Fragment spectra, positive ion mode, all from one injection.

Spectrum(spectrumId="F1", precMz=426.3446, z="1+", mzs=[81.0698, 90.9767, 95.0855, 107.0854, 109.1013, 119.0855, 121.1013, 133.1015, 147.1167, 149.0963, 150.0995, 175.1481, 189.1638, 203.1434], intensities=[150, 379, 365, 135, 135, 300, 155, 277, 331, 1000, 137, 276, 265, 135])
Composition C29H45O2+; not identified further. The selected precursor is its M+1 isotope peak. (p = 0.92). It comes off at 6.8 min.

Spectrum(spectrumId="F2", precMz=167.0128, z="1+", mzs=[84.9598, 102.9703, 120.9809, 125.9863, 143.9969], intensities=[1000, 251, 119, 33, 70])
Likely inorganic or metal-containing ion. (p = 0.80). It comes off at 6.8 min.

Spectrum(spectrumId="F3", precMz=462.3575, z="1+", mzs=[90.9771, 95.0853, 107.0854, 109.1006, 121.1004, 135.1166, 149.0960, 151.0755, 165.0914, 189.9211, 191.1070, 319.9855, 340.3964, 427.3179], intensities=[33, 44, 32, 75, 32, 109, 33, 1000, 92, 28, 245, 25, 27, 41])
Ion C28H48NO4+, likely [M+NH4]+ of C28H44O4; structure open. (p = 0.89). It comes off at 6.9 min.
Annotated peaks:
- m/z 95.0853 C7H11+
- m/z 109.1006 C8H13+
- m/z 135.1166 C10H15+
- m/z 151.0755 C9H11O2+
- m/z 165.0914 C10H13O2+
- m/z 191.1070 C12H15O2+

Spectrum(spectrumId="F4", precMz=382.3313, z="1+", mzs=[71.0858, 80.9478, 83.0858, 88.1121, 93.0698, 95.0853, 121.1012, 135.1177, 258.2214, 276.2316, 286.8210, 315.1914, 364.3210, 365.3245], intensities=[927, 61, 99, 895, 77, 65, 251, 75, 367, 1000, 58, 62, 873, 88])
Ion C23H44NO3+, likely [M+H]+ of C23H43NO3; structure open. (p = 0.83). It comes off at 6.9 min.
Annotated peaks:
- m/z 71.0858 C5H11+
- m/z 83.0858 C6H11+
- m/z 88.1121 C5H14N+
- m/z 93.0698 C7H9+
- m/z 95.0853 C7H11+
- m/z 121.1012 C9H13+
- m/z 135.1177 C10H15+
- m/z 364.3210 C23H42NO2+

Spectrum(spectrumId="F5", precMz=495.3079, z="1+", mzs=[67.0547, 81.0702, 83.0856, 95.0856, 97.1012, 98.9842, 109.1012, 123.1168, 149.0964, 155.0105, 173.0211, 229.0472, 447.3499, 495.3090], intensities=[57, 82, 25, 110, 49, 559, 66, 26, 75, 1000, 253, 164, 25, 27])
Ion C24H48O8P+, likely [M+H]+ of C24H47O8P; structure open. (p = 0.99). It comes off at 6.9 min.
Annotated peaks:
- m/z 67.0547 C5H7+
- m/z 81.0702 C6H9+
- m/z 95.0856 C7H11+
- m/z 97.1012 C7H13+
- m/z 98.9842 H4O4P+
- m/z 109.1012 C8H13+
- m/z 149.0964 C10H13O+
- m/z 155.0105 C3H8O5P+
- m/z 173.0211 C3H10O6P+
- m/z 229.0472 C6H14O7P+
- m/z 495.3090 C24H48O8P+ (precursor)

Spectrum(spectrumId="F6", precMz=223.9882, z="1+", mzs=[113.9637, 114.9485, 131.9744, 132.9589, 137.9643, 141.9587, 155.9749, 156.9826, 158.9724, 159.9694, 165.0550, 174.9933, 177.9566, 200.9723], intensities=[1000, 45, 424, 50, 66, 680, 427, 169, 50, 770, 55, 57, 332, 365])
Likely inorganic or metal-containing ion. (p = 0.80). It comes off at 6.9 min.

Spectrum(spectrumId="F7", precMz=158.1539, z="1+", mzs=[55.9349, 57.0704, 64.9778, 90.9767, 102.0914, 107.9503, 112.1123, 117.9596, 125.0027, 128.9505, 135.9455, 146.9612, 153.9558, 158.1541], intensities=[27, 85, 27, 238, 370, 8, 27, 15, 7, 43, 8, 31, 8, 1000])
Ion C9H20NO+, likely [M+H]+ of C9H19NO; structure open. (p = 0.85). It comes off at 6.9 min.
Possible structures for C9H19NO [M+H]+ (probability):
- 3-methyl-N-(2-methylpropyl)butanamide, CC(C)CNC(=O)CC(C)C 0.06
- N-(2-methylpropyl)pentanamide, CCCCC(=O)NCC(C)C 0.06
- N,N-dibutylformamide, CCCCN(C=O)CCCC 0.05
- something else 0.83
Annotated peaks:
- m/z 57.0704 C4H9+
- m/z 102.0914 C5H12NO+
- m/z 112.1123 C7H14N+
- m/z 158.1541 C9H20NO+ (precursor)

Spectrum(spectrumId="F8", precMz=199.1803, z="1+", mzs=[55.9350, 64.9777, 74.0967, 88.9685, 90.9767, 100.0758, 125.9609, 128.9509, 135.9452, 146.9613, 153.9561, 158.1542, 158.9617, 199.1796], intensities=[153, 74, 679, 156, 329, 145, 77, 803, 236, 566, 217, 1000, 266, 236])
Best ion formula, uncertain: C11H23N2O+. Much of the strong signal is not assigned to this ion. It comes off at 7.0 min.

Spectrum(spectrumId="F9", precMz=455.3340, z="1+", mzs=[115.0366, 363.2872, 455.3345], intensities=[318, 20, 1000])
Ion C24H48NaO6+, likely [M+Na]+ of C24H48O6; structure open. (p = 1.00). It comes off at 7.0 min.
Annotated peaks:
- m/z 115.0366 C3H8NaO3+
- m/z 363.2872 C21H40NaO3+
- m/z 455.3345 C24H48NaO6+ (precursor)

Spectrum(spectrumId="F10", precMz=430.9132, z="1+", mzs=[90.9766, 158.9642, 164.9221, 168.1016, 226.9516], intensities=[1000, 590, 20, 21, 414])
Reads as salt cluster ion (C6H6O12Na7+). (p = 0.84). It comes off at 7.0 min.

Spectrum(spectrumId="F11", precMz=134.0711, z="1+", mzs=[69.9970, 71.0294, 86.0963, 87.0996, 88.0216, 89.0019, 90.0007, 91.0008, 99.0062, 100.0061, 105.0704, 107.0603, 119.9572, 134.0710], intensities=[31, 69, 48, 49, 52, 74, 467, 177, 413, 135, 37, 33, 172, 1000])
Composition C7H8N3+; not identified further. This scan alone may not settle the call. It comes off at 7.0 min.

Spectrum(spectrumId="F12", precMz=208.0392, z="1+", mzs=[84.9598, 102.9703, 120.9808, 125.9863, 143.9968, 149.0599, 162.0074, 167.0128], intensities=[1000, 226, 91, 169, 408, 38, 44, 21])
Reads as calcium adduct ion (CaC7H10N3O2+). (p = 0.80). It comes off at 7.1 min.

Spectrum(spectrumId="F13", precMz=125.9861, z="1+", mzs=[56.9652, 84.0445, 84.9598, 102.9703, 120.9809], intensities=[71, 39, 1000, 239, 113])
Reads as calcium adduct ion (CaC3H4NO2+). (p = 0.65). It comes off at 7.1 min.

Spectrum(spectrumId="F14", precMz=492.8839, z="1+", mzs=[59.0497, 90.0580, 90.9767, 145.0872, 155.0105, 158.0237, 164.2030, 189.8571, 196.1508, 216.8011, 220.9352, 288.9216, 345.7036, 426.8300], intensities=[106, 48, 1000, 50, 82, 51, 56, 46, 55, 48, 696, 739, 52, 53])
Likely inorganic or metal-containing ion. (p = 0.80). It comes off at 7.1 min.

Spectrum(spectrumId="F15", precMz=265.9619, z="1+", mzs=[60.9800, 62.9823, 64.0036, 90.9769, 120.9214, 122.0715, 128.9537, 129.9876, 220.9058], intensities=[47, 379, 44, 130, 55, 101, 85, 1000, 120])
Likely inorganic or metal-containing ion. (p = 0.80). It comes off at 7.1 min.

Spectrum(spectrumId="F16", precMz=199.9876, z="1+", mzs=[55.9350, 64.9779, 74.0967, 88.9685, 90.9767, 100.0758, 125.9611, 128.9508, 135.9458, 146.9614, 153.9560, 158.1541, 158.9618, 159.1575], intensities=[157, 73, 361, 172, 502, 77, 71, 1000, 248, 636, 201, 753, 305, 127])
Likely inorganic or metal-containing ion. (p = 0.80). It comes off at 7.1 min.

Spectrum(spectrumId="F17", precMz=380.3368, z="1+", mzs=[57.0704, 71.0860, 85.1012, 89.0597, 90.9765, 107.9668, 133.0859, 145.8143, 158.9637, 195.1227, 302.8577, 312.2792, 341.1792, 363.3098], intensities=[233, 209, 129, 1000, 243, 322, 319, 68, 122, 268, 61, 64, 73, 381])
[M+NH4]+ of C20H42O5; probably 3,6,9,12-Tetraoxatetracosan-1-ol, CCCCCCCCCCCCOCCOCCOCCOCCO or a near isomer. (p = 0.83). It comes off at 7.1 min.
Possible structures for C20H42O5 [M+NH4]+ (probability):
- 3,6,9,12-Tetraoxatetracosan-1-ol, CCCCCCCCCCCCOCCOCCOCCOCCO 0.83
- something else 0.17
Annotated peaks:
- m/z 57.0704 C4H9+
- m/z 71.0860 C5H11+
- m/z 85.1012 C6H13+
- m/z 195.1227 C8H19O5+
- m/z 363.3098 C20H43O5+

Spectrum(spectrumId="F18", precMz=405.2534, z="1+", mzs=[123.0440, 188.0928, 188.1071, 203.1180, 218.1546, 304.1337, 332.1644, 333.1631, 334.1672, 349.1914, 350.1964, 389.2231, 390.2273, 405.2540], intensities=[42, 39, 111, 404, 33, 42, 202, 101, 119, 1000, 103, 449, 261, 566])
Best ion formula, uncertain: C26H33N2O2+. (p = 0.74). It comes off at 7.1 min.
Annotated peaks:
- m/z 123.0440 C7H7O2+
- m/z 188.1071 C12H14NO+
- m/z 203.1180 C12H15N2O+
- m/z 304.1337 C20H18NO2+
- m/z 332.1644 C22H22NO2+
- m/z 334.1672 C21H22N2O2+•
- m/z 349.1914 C22H25N2O2+
- m/z 389.2231 C25H29N2O2+
- m/z 405.2540 C26H33N2O2+ (precursor)

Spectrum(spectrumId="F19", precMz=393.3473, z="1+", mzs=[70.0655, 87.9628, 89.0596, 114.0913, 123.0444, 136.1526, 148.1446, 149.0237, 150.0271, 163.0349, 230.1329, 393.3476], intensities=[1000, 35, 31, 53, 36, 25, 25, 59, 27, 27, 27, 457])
Tentative formulas, best first: C24H45N2O2+, score 0.50. If right, neutral C24H44N2O2, [M+H]+. Assuming C24H45N2O2+: main product ions: 114.0913 C6H12NO+, 70.0655 C4H8N+. It comes off at 7.2 min.

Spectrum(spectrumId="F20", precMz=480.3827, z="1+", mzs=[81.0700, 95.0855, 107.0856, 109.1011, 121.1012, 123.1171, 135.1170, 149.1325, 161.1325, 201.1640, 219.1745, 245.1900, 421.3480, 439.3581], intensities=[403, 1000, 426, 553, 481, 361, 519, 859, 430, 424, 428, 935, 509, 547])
Best ion formula, uncertain: C32H50NO2+. (p = 0.50). It comes off at 7.2 min.
Annotated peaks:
- m/z 81.0700 C6H9+
- m/z 95.0855 C7H11+
- m/z 107.0856 C8H11+
- m/z 109.1011 C8H13+
- m/z 121.1012 C9H13+
- m/z 123.1171 C9H15+
- m/z 135.1170 C10H15+
- m/z 149.1325 C11H17+
- m/z 161.1325 C12H17+
- m/z 201.1640 C15H21+
- m/z 219.1745 C15H23O+
- m/z 245.1900 C17H25O+
- m/z 421.3480 C30H45O+
- m/z 439.3581 C30H47O2+

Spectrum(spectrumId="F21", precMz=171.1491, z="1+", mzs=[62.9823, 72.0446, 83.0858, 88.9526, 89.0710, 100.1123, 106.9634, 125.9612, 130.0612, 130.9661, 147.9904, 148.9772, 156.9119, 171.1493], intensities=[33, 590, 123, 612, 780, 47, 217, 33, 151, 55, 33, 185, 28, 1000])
Ion C9H19N2O+, likely [M+H]+ of C9H18N2O; structure open. (p = 0.87). It comes off at 7.2 min.
Possible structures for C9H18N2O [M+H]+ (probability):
- 3-Cyclohexyl-1,1-dimethylurea, CN(C)C(=O)NC1CCCCC1 0.32
- 1-Cyclohexyl-3-ethylurea, CCNC(=O)NC1CCCCC1 0.04
- something else 0.64
Annotated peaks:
- m/z 72.0446 C3H6NO+
- m/z 83.0858 C6H11+
- m/z 89.0710 C3H9N2O+
- m/z 100.1123 C6H14N+
- m/z 171.1493 C9H19N2O+ (precursor)

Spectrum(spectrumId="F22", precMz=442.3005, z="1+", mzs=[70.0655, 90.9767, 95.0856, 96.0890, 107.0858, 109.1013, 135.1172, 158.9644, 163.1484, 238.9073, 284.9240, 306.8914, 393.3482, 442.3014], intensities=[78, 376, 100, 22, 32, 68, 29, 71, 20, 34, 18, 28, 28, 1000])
Low-mass fragments fit 163.1484 C12H19+, 135.1172 C10H15+, 109.1013 C8H13+, 107.0858 C8H11+, 95.0856 C7H11+, 70.0655 C4H8N+. It comes off at 7.3 min.

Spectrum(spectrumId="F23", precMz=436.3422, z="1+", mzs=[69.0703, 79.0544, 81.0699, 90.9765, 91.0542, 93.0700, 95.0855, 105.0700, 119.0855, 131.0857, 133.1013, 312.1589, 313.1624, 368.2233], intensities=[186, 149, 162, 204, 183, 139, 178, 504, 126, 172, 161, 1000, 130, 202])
Composition C26H46NO4+; not identified further. (p = 0.99). It comes off at 7.3 min.
Annotated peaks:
- m/z 69.0703 C5H9+
- m/z 79.0544 C6H7+
- m/z 81.0699 C6H9+
- m/z 91.0542 C7H7+
- m/z 93.0700 C7H9+
- m/z 95.0855 C7H11+
- m/z 105.0700 C8H9+
- m/z 119.0855 C9H11+
- m/z 131.0857 C10H11+
- m/z 133.1013 C10H13+

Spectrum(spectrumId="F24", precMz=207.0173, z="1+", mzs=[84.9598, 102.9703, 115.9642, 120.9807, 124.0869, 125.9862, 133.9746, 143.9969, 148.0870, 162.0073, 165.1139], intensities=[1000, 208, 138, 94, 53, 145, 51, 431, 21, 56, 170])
Likely inorganic or metal-containing ion. (p = 0.80). It comes off at 7.3 min.

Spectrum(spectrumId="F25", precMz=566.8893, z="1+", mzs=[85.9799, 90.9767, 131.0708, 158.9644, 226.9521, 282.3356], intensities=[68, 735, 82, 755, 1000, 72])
Likely inorganic or metal-containing ion. (p = 0.80). It comes off at 7.3 min.

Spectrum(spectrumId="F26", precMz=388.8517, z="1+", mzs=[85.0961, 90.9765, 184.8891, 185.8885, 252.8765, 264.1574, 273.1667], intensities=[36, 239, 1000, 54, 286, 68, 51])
Likely inorganic or metal-containing ion. (p = 0.80). It comes off at 7.3 min.

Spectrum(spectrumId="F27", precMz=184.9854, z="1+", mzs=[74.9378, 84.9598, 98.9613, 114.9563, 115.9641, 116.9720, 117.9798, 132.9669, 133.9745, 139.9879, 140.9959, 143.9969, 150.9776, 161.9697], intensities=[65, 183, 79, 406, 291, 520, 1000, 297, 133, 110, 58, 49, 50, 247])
Likely inorganic or metal-containing ion. (p = 0.80). It comes off at 7.3 min.

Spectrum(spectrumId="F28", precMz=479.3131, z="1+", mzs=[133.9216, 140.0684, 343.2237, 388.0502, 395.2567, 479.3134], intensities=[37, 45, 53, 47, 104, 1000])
Best ion formula, uncertain: C29H44NaO4+. (p = 0.52). It comes off at 7.3 min.
Possible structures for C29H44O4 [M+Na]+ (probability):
- Callystatin A, CCC(C=CC1CC=CC(=O)O1)=CC(C)CC=CC(C)=CC(C)C(=O)C(C)C(O)C(C)CC 0.10
- something else 0.90
Annotated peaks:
- m/z 343.2237 C20H32NaO3+
- m/z 479.3134 C29H44NaO4+ (precursor)

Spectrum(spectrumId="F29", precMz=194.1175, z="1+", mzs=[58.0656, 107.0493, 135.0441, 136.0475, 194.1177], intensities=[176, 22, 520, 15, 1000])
Tentatively (4-carboxyphenyl)methyl-trimethylazanium, C[N+](C)(C)Cc1ccc(C(=O)O)cc1 (C11H16NO2, [M]+). (p = 0.58). It comes off at 7.3 min.
Possible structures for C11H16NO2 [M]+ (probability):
- (4-carboxyphenyl)methyl-trimethylazanium, C[N+](C)(C)Cc1ccc(C(=O)O)cc1 0.58
- (3-carboxyphenyl)methyl-trimethylazanium, C[N+](C)(C)Cc1cccc(C(=O)O)c1 0.06
- something else 0.36
Annotated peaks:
- m/z 58.0656 C3H8N+
- m/z 107.0493 C7H7O+
- m/z 135.0441 C8H7O2+
- m/z 194.1177 C11H16NO2+ (precursor)
